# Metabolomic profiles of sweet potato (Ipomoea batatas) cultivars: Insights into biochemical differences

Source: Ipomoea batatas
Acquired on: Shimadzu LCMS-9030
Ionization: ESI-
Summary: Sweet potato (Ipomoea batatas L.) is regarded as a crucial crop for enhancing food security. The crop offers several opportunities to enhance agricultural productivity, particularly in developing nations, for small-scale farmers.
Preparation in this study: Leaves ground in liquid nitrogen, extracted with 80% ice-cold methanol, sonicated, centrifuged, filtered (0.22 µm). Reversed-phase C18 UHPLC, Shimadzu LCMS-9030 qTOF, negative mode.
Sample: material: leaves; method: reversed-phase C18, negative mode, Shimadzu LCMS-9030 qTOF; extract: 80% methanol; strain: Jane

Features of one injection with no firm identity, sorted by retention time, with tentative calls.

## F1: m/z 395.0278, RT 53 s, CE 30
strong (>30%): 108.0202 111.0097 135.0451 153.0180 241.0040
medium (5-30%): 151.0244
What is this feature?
The ion is C13H15O12S-. This scan alone may not settle the call.

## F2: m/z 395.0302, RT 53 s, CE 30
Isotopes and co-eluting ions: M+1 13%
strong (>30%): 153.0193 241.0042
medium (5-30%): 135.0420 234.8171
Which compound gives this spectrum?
The ion is C13H15O12S-. This scan alone may not settle the call. (p = 0.97)

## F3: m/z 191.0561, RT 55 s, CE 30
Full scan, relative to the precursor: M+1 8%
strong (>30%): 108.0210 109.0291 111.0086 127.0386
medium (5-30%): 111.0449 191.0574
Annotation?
Precursor loses CH2O2 + H2O to 127.0386. Ion formula probably C7H11O6-. (p = 0.55).
Candidates for C7H12O6 [M-H]-, with the chance of each: Quinic acid, O=C(O)C1(O)CC(O)C(O)C(O)C1 0.28; not listed 0.72

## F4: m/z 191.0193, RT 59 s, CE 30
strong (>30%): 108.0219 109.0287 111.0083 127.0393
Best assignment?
Ion formula probably C6H7O7-. The spectrum may be mixed.

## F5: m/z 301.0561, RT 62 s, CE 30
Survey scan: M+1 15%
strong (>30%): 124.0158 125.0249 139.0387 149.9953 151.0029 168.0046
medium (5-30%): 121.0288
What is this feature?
Ion formula probably C12H13O9-. This scan alone may not settle the call. (p = 0.70)

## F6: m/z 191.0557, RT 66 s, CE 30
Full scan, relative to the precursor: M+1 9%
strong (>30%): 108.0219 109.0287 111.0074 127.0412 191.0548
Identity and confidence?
Ion formula probably C7H11O6-. (p = 0.55).
Candidates for C7H12O6 [M-H]-, with the chance of each: Quinic acid, O=C(O)C1(O)CC(O)C(O)C(O)C1 0.27; not listed 0.73

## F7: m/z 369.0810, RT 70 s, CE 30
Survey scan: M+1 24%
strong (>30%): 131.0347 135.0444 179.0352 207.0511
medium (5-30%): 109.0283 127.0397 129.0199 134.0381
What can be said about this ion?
Likely formula C16H18O10 ([M-H]-, ion C16H17O10-). (p = 0.78).
Candidates for C16H18O10 [M-H]-, with the chance of each: O=C(C=Cc1ccc(O)c(O)c1)OC1CC(O)(C(=O)O)C(O)C(O)C1O 0.21; O=C(C=Cc1ccc(O)c(O)c1)OC1C(O)C(O)CC(O)(C(=O)O)C1O (in silico) 0.09; not listed 0.70

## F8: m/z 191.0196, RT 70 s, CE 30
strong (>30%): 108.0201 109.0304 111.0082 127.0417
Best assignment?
The ion is C6H7O7-. This scan alone may not settle the call. The spectrum may be mixed.
